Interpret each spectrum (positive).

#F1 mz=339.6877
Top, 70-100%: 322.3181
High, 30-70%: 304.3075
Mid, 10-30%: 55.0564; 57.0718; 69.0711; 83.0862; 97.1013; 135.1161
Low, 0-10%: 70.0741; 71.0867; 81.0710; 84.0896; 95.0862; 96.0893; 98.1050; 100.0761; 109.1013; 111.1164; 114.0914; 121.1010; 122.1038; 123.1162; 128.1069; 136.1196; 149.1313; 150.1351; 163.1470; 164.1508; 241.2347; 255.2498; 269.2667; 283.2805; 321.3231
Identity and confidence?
Small ions: 121.1010 C9H13+, 111.1164 C8H15+, 109.1013 C8H13+, 97.1013 C7H13+, 95.0862 C7H11+, 83.0862 C6H11+, 81.0710 C6H9+, 71.0867 C5H11+, 69.0711 C5H9+. No confident formula. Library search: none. tR 273 s.

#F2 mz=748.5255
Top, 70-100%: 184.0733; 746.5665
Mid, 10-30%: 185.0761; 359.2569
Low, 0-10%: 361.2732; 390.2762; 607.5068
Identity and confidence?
Ion formula probably C43H75NO7P+. tR 388 s.

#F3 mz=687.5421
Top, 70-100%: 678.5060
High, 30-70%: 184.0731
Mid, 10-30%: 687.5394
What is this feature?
Ion formula probably C38H76N2O6P+. Some main peaks are unassigned, so the spectrum may be mixed. tR 320 s.

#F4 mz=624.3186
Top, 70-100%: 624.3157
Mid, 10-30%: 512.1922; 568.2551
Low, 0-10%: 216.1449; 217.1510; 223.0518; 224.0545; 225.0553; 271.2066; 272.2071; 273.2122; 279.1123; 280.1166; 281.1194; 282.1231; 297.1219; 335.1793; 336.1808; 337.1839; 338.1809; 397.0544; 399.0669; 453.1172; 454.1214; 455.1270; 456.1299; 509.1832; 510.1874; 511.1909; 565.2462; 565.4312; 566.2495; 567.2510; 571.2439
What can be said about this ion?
Precursor loses C4H8 to 568.2551, C3H9N to 565.2462. Ranked ion formulas (unconfirmed): C32H50NO9S+, score 0.10. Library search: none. tR 286 s.

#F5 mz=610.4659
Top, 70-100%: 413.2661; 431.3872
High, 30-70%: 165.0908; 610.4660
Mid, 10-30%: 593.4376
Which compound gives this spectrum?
Tentatively Cc1c(C)c2c(c(C)c1OC1OC(CO)C(O)C(O)C1O)CCC(C)(CCCC(C)CCCC(C)CCCC(C)C)O2 or a related isomer (C35H60O7, [M+NH4]+). Class: Prenol lipids. Confidence 0.64. tR 300 s.
Chance of each structure for C35H60O7 [M+NH4]+: Cc1c(C)c2c(c(C)c1OC1OC(CO)C(O)C(O)C1O)CCC(C)(CCCC(C)CCCC(C)CCCC(C)C)O2 0.64; Cc1c(C)c2c(c(C)c1OC1OC(C(O)CO)C(O)C1O)CCC(C)(CCCC(C)CCCC(C)CCCC(C)C)O2 0.05; not listed 0.31
Peak assignments: 610.4660 C35H64NO7+ precursor; 593.4376 C35H61O7+; 431.3872 C29H51O2+; 165.0908 C10H13O2+

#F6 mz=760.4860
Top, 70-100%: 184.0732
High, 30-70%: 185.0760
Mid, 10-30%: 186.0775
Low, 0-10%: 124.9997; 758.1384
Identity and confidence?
Ion formula probably C41H72NNaO8P+. Class: Glycerophospholipids. Confidence 0.87. tR 378 s.

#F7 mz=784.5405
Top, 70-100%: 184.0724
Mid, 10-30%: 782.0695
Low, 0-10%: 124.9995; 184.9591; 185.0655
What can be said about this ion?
Ion formula probably C43H79NO9P+. tR 396 s.
Peak assignments: 184.0724 C5H15NO4P+; 124.9995 C2H6O4P+

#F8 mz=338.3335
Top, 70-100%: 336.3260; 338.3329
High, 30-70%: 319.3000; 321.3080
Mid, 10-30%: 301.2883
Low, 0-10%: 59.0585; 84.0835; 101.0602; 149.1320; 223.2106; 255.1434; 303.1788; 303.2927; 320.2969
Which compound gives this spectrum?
Precursor loses NH3 to 321.3080. No confident formula. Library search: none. tR 233 s.

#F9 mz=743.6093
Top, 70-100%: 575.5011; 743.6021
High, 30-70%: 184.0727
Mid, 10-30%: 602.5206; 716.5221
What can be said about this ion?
Ion formula probably C42H84N2O6P+. tR 388 s.

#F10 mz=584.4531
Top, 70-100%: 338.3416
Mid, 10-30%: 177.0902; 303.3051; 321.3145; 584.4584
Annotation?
Ranked ion formulas (unconfirmed): C33H62NO7+, score 0.35. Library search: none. tR 271 s.

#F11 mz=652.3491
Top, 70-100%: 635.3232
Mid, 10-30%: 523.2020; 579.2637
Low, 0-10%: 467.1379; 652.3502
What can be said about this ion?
Ion formula probably C34H56NO7P2+. Confidence 0.57. tR 227 s.
Peak assignments: 652.3502 C34H56NO7P2+ precursor; 635.3232 C34H53O7P2+; 579.2637 C30H45O7P2+; 523.2020 C26H37O7P2+; 467.1379 C22H29O7P2+

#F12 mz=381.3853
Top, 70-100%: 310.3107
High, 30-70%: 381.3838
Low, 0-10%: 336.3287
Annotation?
Ion formula probably C24H49N2O+. This scan alone may not settle the call. Confidence 0.73. tR 234 s.
Peak assignments: 381.3838 C24H49N2O+ precursor; 336.3287 C22H42NO+; 310.3107 C20H40NO+

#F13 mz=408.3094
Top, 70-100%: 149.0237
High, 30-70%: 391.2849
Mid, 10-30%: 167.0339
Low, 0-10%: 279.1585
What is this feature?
Ion C24H42NO4+, likely [M+NH4]+ of C24H38O4; structure open. Class: Benzene and substituted derivatives. Confidence 0.87. tR 247 s.
Chance of each structure for C24H38O4 [M+NH4]+: Bis(2-ethylhexyl) terephthalate, CCCCC(CC)COC(=O)c1ccc(C(=O)OCC(CC)CCCC)cc1 0.30; bis(2-ethylhexyl) benzene-1,3-dicarboxylate, CCCCC(CC)COC(=O)c1cccc(C(=O)OCC(CC)CCCC)c1 0.09; dioctyl benzene-1,4-dicarboxylate, CCCCCCCCOC(=O)c1ccc(C(=O)OCCCCCCCC)cc1 0.06; bis(6-methylheptyl) benzene-1,3-dicarboxylate, CC(C)CCCCCOC(=O)c1cccc(C(=O)OCCCCCC(C)C)c1 0.04; dioctyl benzene-1,3-dicarboxylate, CCCCCCCCOC(=O)c1cccc(C(=O)OCCCCCCCC)c1 0.04; not listed 0.47
Peak assignments: 391.2849 C24H39O4+; 279.1585 C16H23O4+; 167.0339 C8H7O4+; 149.0237 C8H5O3+

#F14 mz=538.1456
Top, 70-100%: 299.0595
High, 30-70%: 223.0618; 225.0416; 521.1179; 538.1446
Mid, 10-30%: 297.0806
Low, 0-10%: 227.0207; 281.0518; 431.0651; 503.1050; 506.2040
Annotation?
Reads as siloxane background ion. Confidence 0.95. tR 269 s.

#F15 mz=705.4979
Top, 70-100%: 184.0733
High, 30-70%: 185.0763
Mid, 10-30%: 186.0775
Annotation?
Probably SM 35:7;O2, C40H69N2O6P, as [M+H]+. Confidence 0.74. tR 358 s.
Peak assignments: 184.0733 C5H15NO4P+

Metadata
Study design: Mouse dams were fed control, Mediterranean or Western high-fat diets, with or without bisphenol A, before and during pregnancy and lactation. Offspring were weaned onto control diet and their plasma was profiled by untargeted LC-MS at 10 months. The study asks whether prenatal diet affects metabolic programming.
Run type: pooled QC
Dataset: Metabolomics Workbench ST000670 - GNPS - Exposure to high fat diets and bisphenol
